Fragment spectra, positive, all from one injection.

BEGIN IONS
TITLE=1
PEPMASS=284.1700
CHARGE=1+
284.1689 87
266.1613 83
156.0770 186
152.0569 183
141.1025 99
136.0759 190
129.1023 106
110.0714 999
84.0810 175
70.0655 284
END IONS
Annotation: Low-mass fragments fit 156.0770 C6H10N3O2+, 141.1025 C7H13N2O+, 136.0759 C8H10NO+, 129.1023 C6H13N2O+, 110.0714 C5H8N3+, 84.0810 C5H10N+, 70.0655 C4H8N+. Commonly read as 136.0759 (tyrosine immonium), 110.0714 (histidine immonium), 84.0810 (lysine or pipecolate immonium), though other structures fit. Formula: undetermined. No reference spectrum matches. Observed at 0.3 min.

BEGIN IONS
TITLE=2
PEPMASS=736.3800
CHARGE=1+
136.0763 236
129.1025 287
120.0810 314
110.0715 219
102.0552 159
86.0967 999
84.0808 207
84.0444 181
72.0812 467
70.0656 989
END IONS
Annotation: Low-mass fragments fit 136.0763 C8H10NO+, 129.1025 C6H13N2O+, 120.0810 C8H10N+, 110.0715 C5H8N3+, 102.0552 C4H8NO2+, 86.0967 C5H12N+, 84.0808 C5H10N+, 84.0444 C4H6NO+, 72.0812 C4H10N+, 70.0656 C4H8N+. Commonly read as 136.0763 (tyrosine immonium), 120.0810 (phenylalanine immonium), 110.0715 (histidine immonium), though other structures fit. Ranked ion formulas (unconfirmed): C38H55N3NaO10+ (96% of fragment height). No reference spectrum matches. Observed at 3.0 min.

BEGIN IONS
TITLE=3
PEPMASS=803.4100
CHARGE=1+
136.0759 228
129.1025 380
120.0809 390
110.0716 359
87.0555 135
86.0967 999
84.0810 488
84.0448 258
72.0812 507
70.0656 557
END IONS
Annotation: Low-mass fragments fit 136.0759 C8H10NO+, 129.1025 C6H13N2O+, 120.0809 C8H10N+, 110.0716 C5H8N3+, 87.0555 C3H7N2O+, 86.0967 C5H12N+, 84.0810 C5H10N+, 84.0448 C4H6NO+, 72.0812 C4H10N+, 70.0656 C4H8N+. Commonly read as 136.0759 (tyrosine immonium), 120.0809 (phenylalanine immonium), 110.0716 (histidine immonium), though other structures fit. Formula: undetermined. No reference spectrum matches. Observed at 4.2 min.

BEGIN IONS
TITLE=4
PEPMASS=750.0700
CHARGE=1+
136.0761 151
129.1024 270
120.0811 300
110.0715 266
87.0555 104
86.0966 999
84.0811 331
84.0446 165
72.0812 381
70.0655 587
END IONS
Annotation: Low-mass fragments fit 136.0761 C8H10NO+, 129.1024 C6H13N2O+, 120.0811 C8H10N+, 110.0715 C5H8N3+, 87.0555 C3H7N2O+, 86.0966 C5H12N+, 84.0811 C5H10N+, 84.0446 C4H6NO+, 72.0812 C4H10N+, 70.0655 C4H8N+. Commonly read as 136.0761 (tyrosine immonium), 120.0811 (phenylalanine immonium), 110.0715 (histidine immonium), though other structures fit. Formula: undetermined. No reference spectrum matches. Observed at 4.3 min.

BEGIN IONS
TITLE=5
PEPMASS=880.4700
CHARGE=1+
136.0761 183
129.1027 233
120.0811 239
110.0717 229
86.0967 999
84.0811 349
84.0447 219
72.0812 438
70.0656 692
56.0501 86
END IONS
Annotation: Low-mass fragments fit 136.0761 C8H10NO+, 129.1027 C6H13N2O+, 120.0811 C8H10N+, 110.0717 C5H8N3+, 86.0967 C5H12N+, 84.0811 C5H10N+, 84.0447 C4H6NO+, 72.0812 C4H10N+, 70.0656 C4H8N+, 56.0501 C3H6N+. Commonly read as 136.0761 (tyrosine immonium), 120.0811 (phenylalanine immonium), 110.0717 (histidine immonium), though other structures fit. Formula: undetermined. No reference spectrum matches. Observed at 4.3 min.

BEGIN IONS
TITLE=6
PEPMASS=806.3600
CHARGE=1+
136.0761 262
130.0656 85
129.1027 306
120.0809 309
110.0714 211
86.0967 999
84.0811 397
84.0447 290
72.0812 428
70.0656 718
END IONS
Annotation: Low-mass fragments fit 136.0761 C8H10NO+, 130.0656 C9H8N+, 129.1027 C6H13N2O+, 120.0809 C8H10N+, 110.0714 C5H8N3+, 86.0967 C5H12N+, 84.0811 C5H10N+, 84.0447 C4H6NO+, 72.0812 C4H10N+, 70.0656 C4H8N+. Commonly read as 136.0761 (tyrosine immonium), 120.0809 (phenylalanine immonium), 110.0714 (histidine immonium), though other structures fit. Formula: undetermined. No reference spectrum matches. Observed at 4.5 min.

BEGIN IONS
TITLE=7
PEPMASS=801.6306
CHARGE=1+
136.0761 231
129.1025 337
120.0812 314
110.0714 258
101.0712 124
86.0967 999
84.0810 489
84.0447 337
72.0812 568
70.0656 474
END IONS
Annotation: Low-mass fragments fit 136.0761 C8H10NO+, 129.1025 C6H13N2O+, 120.0812 C8H10N+, 110.0714 C5H8N3+, 101.0712 C4H9N2O+, 86.0967 C5H12N+, 84.0810 C5H10N+, 84.0447 C4H6NO+, 72.0812 C4H10N+, 70.0656 C4H8N+. Commonly read as 136.0761 (tyrosine immonium), 120.0812 (phenylalanine immonium), 110.0714 (histidine immonium), though other structures fit. Formula: undetermined. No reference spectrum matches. Observed at 4.7 min.

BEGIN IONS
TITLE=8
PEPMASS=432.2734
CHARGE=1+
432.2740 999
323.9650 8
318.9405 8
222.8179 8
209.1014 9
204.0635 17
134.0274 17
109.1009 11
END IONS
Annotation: Tentative composition C23H39NNaO5+. This ion alone may not settle the call. Observed at 4.8 min.

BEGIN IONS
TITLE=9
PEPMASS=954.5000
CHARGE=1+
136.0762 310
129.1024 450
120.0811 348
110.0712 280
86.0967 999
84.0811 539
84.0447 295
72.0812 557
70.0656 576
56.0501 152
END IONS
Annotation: Low-mass fragments fit 136.0762 C8H10NO+, 129.1024 C6H13N2O+, 120.0811 C8H10N+, 110.0712 C5H8N3+, 86.0967 C5H12N+, 84.0811 C5H10N+, 84.0447 C4H6NO+, 72.0812 C4H10N+, 70.0656 C4H8N+, 56.0501 C3H6N+. Commonly read as 136.0762 (tyrosine immonium), 120.0811 (phenylalanine immonium), 110.0712 (histidine immonium), though other structures fit. Formula: undetermined. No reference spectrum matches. Observed at 4.8 min.

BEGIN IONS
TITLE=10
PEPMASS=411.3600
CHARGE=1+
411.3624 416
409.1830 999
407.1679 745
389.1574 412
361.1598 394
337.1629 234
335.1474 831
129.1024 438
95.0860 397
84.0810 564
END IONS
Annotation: Low-mass fragments fit 129.1024 C6H13N2O+, 95.0860 C7H11+, 84.0810 C5H10N+. Commonly read as 84.0810 (lysine or pipecolate immonium), though other structures fit. Formula: undetermined. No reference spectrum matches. Observed at 5.7 min.

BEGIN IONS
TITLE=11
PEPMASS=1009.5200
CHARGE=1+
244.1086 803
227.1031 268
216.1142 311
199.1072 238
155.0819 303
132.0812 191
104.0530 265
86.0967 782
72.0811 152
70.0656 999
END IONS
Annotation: Low-mass fragments fit 155.0819 C7H11N2O2+, 132.0812 C9H10N+, 86.0967 C5H12N+, 72.0811 C4H10N+, 70.0656 C4H8N+. Commonly read as 86.0967 (leucine or isoleucine immonium), 70.0656 (proline immonium), though other structures fit. Formula: undetermined. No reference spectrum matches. Observed at 5.8 min.

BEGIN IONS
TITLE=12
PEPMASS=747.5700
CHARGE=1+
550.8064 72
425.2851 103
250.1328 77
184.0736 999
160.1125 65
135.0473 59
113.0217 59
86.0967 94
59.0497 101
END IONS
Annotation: Low-mass fragments fit 160.1125 C11H14N+, 86.0967 C5H12N+, 59.0497 C3H7O+. Formula: undetermined. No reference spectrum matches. Observed at 8.4 min.

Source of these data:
Organism or sample type: Mus musculus
Mass spectrometer: Q Exactive
Study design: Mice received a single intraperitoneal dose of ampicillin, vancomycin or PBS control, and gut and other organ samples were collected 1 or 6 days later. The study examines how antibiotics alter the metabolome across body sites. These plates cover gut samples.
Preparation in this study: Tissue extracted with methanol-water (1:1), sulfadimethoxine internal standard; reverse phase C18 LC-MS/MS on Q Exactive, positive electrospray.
Material: caecum
Method: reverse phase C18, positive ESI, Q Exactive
Extract: methanol-water (1:1)
Dataset: ABX 3D Mouse Plates 1-16
Keywords: 3DMouse
Accession: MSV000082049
